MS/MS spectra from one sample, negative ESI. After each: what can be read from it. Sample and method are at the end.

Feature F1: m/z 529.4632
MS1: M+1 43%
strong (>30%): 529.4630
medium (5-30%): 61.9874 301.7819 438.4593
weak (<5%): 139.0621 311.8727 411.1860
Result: Tentative composition C35H61O3-. A better scan would help confirm this. Observed at 587 s. Energy setting: 40.

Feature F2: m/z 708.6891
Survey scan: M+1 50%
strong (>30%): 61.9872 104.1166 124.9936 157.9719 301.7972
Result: Tentative composition C45H90NO4-. Some main peaks are unassigned, so the spectrum may be mixed. Observed at 588 s. Energy setting: 40.

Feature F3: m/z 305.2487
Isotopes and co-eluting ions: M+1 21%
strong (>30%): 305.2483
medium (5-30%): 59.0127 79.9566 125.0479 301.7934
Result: Tentative composition C20H33O2-. Observed at 584 s. Energy setting: 40.

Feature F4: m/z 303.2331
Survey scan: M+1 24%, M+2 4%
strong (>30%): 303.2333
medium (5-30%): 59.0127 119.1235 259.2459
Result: The ion is C20H31O2-. A better scan would help confirm this. Observed at 584 s. Energy setting: 40.

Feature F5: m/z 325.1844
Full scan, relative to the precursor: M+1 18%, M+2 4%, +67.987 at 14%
strong (>30%): 183.0114 [C8H7O3S-] 325.1844 [C18H29O3S- precursor]
medium (5-30%): 61.9872 301.7780
weak (<5%): 153.8731 157.8663 197.0261 301.8200
Result: The ion is C18H29O3S-. Likely class: Benzene and substituted derivatives. A better scan would help confirm this. Observed at 584 s. Energy setting: 40.

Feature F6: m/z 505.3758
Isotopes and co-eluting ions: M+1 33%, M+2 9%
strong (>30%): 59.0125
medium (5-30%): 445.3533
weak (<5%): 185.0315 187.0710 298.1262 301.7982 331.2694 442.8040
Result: Ranked ion formulas (unconfirmed): C28H49N4O4- 0.09. Observed at 587 s. Energy setting: 40.

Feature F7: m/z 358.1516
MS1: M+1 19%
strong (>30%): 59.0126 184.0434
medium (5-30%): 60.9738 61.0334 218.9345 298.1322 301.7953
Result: Tentative composition C16H24NO8-. Observed at 587 s. Energy setting: 40.

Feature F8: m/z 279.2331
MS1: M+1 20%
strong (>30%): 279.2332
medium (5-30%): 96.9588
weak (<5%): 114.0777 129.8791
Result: Tentative composition C18H31O2-. Observed at 587 s. Energy setting: 40.

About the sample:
Organism or sample type: Homo sapiens
Instrument: Thermo Q Exactive HF hybrid Orbitrap
Material: A549 cells
Strain: A549
Treatment: mock infection (DMEM only)
Time: 4 days
Study: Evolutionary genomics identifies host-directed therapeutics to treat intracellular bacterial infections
